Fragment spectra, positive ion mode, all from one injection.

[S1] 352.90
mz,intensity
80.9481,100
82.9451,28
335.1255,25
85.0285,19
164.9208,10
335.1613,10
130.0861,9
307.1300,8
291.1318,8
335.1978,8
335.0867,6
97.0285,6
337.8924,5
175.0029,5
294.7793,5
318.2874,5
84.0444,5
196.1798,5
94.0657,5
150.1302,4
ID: By mass alone: 130.0861 C6H12NO2+, 97.0285 C5H5O2+, 85.0285 C4H5O2+. No confident formula. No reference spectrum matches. Elutes at 0.6 min.

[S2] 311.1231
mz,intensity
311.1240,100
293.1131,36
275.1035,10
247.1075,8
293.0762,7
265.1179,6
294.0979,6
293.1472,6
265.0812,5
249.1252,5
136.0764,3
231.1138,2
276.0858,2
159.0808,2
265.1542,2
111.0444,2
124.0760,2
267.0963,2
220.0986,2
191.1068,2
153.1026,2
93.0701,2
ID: By mass alone: 153.1026 C8H13N2O+, 124.0760 C7H10NO+, 111.0444 C6H7O2+. No confident formula. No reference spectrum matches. Elutes at 1.0 min.

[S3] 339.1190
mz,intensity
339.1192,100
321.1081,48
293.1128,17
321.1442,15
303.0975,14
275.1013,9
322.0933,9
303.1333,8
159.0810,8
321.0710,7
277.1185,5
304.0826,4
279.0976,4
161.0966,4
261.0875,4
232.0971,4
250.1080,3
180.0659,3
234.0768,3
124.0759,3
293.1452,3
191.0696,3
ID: By mass alone: 124.0759 C7H10NO+. No confident formula. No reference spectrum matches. Elutes at 1.0 min.

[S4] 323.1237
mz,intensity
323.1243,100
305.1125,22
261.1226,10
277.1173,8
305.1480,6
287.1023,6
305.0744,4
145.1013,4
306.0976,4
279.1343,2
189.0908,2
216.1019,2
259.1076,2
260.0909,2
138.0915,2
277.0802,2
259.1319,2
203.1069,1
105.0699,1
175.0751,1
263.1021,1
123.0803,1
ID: By mass alone: 145.1013 C11H13+, 138.0915 C8H12NO+, 123.0803 C8H11O+, 105.0699 C8H9+. No confident formula. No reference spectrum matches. Elutes at 1.2 min.

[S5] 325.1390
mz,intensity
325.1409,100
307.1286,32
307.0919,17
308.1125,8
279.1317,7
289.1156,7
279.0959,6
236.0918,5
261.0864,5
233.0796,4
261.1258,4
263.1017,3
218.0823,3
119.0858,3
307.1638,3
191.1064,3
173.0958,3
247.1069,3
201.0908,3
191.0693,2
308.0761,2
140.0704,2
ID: By mass alone: 173.0958 C12H13O+, 140.0704 C7H10NO2+, 119.0858 C9H11+. No confident formula. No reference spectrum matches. Elutes at 1.5 min.

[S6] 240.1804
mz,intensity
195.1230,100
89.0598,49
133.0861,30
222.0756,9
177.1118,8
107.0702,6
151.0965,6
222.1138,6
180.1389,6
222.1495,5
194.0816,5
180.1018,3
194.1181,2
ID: By mass alone: 151.0965 C6H15O4+, 107.0702 C4H11O3+. No confident formula. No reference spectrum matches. Elutes at 1.7 min.

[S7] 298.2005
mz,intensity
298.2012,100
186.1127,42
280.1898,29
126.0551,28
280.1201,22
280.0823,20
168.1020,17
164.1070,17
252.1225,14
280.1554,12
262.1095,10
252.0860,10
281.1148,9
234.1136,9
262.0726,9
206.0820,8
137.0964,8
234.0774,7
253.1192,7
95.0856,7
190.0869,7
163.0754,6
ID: By mass alone: 164.1070 C10H14NO+, 137.0964 C9H13O+, 126.0551 C6H8NO2+, 95.0856 C7H11+. No confident formula. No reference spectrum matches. Elutes at 2.1 min.

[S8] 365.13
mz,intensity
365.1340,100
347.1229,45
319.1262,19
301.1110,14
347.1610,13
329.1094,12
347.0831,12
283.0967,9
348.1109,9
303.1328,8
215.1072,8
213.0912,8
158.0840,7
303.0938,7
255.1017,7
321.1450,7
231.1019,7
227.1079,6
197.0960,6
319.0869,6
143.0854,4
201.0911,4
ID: Reads as metal adduct ion. Estimated probability 0.64. Elutes at 2.1 min.

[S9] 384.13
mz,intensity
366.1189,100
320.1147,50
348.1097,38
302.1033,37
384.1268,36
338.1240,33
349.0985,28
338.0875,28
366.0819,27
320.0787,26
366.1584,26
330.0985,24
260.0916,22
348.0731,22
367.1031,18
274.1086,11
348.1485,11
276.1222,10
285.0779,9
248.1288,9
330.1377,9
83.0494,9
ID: By mass alone: 83.0494 C5H7O+. No confident formula. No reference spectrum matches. Elutes at 2.2 min.

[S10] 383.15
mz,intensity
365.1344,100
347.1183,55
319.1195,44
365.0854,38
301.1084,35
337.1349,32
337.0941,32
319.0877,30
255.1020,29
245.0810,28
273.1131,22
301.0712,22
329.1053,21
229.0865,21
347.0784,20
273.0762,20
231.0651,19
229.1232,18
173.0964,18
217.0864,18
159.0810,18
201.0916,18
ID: Reads as calcium adduct ion (CaC13H30N3O5Cl+). Estimated probability 0.68. Elutes at 2.2 min.

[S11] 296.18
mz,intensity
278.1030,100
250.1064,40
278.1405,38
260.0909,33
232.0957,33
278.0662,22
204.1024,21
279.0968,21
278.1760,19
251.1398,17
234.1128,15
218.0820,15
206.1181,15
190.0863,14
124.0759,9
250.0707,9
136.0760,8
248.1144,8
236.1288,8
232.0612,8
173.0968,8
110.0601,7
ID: By mass alone: 136.0760 C8H10NO+, 124.0759 C7H10NO+, 110.0601 C6H8NO+. No confident formula. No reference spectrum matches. Elutes at 2.2 min.

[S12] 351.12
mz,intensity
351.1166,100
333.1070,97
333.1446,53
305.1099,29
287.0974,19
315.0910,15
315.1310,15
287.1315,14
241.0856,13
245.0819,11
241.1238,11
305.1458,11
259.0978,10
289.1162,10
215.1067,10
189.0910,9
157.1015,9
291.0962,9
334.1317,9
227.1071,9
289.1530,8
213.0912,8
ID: By mass alone: 157.1015 C12H13+. No confident formula. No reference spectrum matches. Elutes at 2.3 min.

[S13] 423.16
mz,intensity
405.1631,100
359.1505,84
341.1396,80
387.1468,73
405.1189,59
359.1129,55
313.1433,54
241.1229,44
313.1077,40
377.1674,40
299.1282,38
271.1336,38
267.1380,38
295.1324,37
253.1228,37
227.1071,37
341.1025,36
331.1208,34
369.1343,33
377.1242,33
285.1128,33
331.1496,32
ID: No confident formula. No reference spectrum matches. Elutes at 4.2 min.

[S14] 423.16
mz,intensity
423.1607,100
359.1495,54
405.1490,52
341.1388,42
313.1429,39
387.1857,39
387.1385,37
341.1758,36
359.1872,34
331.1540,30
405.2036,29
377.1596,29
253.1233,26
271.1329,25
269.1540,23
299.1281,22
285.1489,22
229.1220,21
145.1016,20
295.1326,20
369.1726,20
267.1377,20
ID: Reads as calcium adduct ion (CaC16H33NO7S+). This scan alone may not settle the call. Estimated probability 0.80. Elutes at 5.5 min.

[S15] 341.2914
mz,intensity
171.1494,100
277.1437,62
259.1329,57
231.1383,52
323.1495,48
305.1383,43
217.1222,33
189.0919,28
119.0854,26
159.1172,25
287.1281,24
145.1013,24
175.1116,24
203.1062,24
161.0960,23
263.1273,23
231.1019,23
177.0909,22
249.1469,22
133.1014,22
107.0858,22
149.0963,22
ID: The ion at 171.1494 would be the monomer if this is a proton-bound dimer. By mass alone: 171.1494 C9H19N2O+, 133.1014 C10H13+, 119.0854 C9H11+, 107.0858 C8H11+. No confident formula. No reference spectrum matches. Elutes at 5.5 min.

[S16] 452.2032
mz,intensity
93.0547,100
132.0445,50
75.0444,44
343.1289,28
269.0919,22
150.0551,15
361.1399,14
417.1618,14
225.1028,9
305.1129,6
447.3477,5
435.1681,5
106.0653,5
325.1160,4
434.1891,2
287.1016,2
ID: By mass alone: 93.0547 C3H9O3+, 75.0444 C3H7O2+. No confident formula. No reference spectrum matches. Elutes at 5.7 min.

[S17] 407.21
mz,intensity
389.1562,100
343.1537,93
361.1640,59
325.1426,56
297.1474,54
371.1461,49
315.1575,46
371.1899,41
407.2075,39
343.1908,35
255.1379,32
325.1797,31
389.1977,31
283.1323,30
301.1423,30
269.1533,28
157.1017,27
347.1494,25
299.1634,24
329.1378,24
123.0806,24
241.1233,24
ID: Reads as calcium adduct ion (CaC16H36N4O3Cl+). Estimated probability 0.63. Elutes at 6.0 min.

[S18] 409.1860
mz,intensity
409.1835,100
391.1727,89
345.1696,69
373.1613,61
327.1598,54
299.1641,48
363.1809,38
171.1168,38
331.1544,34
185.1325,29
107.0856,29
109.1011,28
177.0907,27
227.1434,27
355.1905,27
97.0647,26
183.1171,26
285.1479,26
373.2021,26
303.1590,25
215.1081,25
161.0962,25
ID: By mass alone: 171.1168 C13H15+, 109.1011 C8H13+, 107.0856 C8H11+, 97.0647 C6H9O+. No confident formula. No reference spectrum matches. Elutes at 6.8 min.

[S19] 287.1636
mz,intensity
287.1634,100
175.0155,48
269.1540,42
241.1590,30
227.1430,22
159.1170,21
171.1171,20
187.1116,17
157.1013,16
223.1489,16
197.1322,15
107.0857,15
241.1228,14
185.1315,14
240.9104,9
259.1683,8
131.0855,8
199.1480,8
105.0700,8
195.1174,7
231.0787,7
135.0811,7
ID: By mass alone: 171.1171 C13H15+, 159.1170 C12H15+, 157.1013 C12H13+, 135.0811 C9H11O+, 131.0855 C10H11+, 107.0857 C8H11+, 105.0700 C8H9+. No confident formula. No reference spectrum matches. Elutes at 7.6 min.

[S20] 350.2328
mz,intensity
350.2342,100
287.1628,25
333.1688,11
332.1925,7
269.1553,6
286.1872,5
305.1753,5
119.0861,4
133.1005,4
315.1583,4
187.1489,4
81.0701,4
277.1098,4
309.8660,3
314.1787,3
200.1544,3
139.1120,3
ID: By mass alone: 139.1120 C9H15O+, 119.0861 C9H11+, 81.0701 C6H9+. No confident formula. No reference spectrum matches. Elutes at 8.5 min.

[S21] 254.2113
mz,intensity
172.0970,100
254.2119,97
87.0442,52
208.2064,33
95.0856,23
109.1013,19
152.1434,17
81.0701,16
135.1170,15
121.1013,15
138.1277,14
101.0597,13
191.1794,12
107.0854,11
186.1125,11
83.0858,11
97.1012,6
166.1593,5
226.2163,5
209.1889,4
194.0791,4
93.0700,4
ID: By mass alone: 166.1593 C11H20N+, 152.1434 C10H18N+, 138.1277 C9H16N+, 135.1170 C10H15+, 121.1013 C9H13+, 109.1013 C8H13+, 107.0854 C8H11+, 101.0597 C5H9O2+, 97.1012 C7H13+, 95.0856 C7H11+, 87.0442 C4H7O2+, 83.0858 C6H11+, 81.0701 C6H9+. No confident formula. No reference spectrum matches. Elutes at 8.8 min.

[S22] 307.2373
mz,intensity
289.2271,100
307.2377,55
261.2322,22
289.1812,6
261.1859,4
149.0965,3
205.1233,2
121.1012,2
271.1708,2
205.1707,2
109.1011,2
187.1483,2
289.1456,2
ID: No confident formula. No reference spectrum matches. Elutes at 8.9 min.

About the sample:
Source given for the study: environmental samples
Mass spectrometer: Q Exactive
Method: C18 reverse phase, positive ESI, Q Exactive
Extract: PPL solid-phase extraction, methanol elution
Material: seawater dissolved organic matter
Latitude and longitude as deposited: 34.85 N, 121.46 W
Data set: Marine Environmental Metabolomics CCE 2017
